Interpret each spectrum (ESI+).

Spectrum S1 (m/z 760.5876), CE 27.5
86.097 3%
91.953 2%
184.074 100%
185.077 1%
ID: Likely formula C42H82NO8P ([M+H]+, ion C42H83NO8P+). Likely class: Glycerophospholipids. Estimated probability 0.83. It comes off at 821 s.
Peak assignments: m/z 184.074 C5H15NO4P+

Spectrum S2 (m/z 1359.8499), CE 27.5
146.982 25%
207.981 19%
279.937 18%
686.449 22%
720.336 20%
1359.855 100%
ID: Best ion formula, uncertain: C68H124N2NaO23+. This ion alone may not settle the call. It comes off at 821 s.

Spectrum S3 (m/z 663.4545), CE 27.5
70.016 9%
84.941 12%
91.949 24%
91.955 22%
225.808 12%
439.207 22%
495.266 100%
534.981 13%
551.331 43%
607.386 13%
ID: Likely Tris(2,4-di-tert-butylphenyl)phosphate, CC(C)(C)c1ccc(OP(=O)(Oc2ccc(C(C)(C)C)cc2C(C)(C)C)Oc2ccc(C(C)(C)C)cc2C(C)(C)C)c(C(C)(C)C)c1 (C42H63O4P, [M+H]+). This scan alone may not settle the call. Estimated probability 0.71. It comes off at 821 s.
Candidates for C42H63O4P [M+H]+, with the chance of each: Tris(2,4-di-tert-butylphenyl)phosphate, CC(C)(C)c1ccc(OP(=O)(Oc2ccc(C(C)(C)C)cc2C(C)(C)C)Oc2ccc(C(C)(C)C)cc2C(C)(C)C)c(C(C)(C)C)c1, p=71% | tris(3,5-ditert-butylphenyl) phosphate, CC(C)(C)c1cc(OP(=O)(Oc2cc(C(C)(C)C)cc(C(C)(C)C)c2)Oc2cc(C(C)(C)C)cc(C(C)(C)C)c2)cc(C(C)(C)C)c1, p=4% | none of these, p=25%
Peak assignments: m/z 439.207 C26H32O4P+ | m/z 495.266 C30H40O4P+ | m/z 551.331 C34H48O4P+

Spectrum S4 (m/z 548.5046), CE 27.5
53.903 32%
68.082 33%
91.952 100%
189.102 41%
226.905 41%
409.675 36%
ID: Likely inorganic or metal-containing ion. Estimated probability 0.65. It comes off at 821 s.

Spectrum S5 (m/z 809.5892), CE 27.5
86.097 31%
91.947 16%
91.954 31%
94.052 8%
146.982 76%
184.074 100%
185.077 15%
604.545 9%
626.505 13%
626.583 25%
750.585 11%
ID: Best ion formula, uncertain: C44H84NNaO8P+. What was isolated is the M+1 isotope of that ion. Estimated probability 0.59. It comes off at 823 s.

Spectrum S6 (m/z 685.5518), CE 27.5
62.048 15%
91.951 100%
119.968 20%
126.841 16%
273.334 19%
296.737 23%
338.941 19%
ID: Likely inorganic or metal-containing ion. Estimated probability 0.65. It comes off at 823 s.

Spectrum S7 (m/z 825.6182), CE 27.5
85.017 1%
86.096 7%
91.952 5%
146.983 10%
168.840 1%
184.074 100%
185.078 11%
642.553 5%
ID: Best ion formula, uncertain: C47H87NO8P+. The spectrum may be mixed. It comes off at 825 s.

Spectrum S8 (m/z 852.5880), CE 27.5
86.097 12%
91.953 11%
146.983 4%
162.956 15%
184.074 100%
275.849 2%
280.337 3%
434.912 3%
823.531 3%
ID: Probably PC 38:2, C46H88NO8P, as [M+K]+. This ion alone may not settle the call. Estimated probability 0.81. It comes off at 825 s.
Peak assignments: m/z 86.097 C5H12N+ | m/z 162.956 C2H5KO4P+

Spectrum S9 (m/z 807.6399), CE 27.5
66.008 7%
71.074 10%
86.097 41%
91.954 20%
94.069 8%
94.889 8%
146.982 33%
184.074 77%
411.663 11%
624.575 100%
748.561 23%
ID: A weak lead: SM 40:2;O2, C45H89N2O6P, [M+Na]+. Estimated probability 0.50. It comes off at 826 s.
Peak assignments: m/z 86.097 C5H12N+ | m/z 748.561 C42H80NNaO6P+ (loss of C3H9N)

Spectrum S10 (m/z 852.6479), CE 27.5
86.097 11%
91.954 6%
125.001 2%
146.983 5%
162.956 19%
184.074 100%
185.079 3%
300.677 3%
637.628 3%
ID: Best ion formula, uncertain: C49H91NO8P+. The spectrum may be mixed. It comes off at 826 s.
Peak assignments: m/z 86.097 C5H12N+ | m/z 184.074 C5H15NO4P+

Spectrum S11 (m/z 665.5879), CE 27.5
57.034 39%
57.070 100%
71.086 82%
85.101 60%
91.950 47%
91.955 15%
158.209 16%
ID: Fragments with one fitting formula: 85.101 C6H13+, 71.086 C5H11+, 57.070 C4H9+, 57.034 C3H5O+. Ranked ion formulas (unconfirmed): C45H77O3+, score 0.46. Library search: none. It comes off at 826 s.

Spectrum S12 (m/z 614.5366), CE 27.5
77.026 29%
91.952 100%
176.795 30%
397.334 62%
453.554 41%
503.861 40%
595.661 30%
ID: Best ion formula, uncertain: C36H72NO6+. Much of the strong signal is not assigned to this ion. It comes off at 826 s.

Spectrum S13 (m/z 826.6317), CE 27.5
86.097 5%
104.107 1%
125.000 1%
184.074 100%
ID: Best ion formula, uncertain: C47H89NO8P+. It comes off at 828 s.
Peak assignments: m/z 86.097 C5H12N+ | m/z 184.074 C5H15NO4P+

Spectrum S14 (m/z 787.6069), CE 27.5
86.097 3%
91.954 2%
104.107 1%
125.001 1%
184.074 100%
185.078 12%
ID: Composition C44H85NO8P+; not identified further. Likely class: Glycerophospholipids. What was isolated is the M+1 isotope of that ion. Estimated probability 0.98. It comes off at 828 s.

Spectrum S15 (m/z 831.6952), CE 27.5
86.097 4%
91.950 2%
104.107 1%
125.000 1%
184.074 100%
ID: Best ion formula, uncertain: C47H96N2O7P+. This scan alone may not settle the call. Estimated probability 0.79. It comes off at 828 s.
Peak assignments: m/z 86.097 C5H12N+ | m/z 184.074 C5H15NO4P+

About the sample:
Sample origin: Mus musculus
Instrument: Thermo Q Exactive Orbitrap
Material: blood plasma
Medium: linoleic acid-enriched diet
Treatment: vehicle
This injection: chromatography: Reversed phase; Thermo Acclaim C30 (150 x 2.1mm,3um)
Title: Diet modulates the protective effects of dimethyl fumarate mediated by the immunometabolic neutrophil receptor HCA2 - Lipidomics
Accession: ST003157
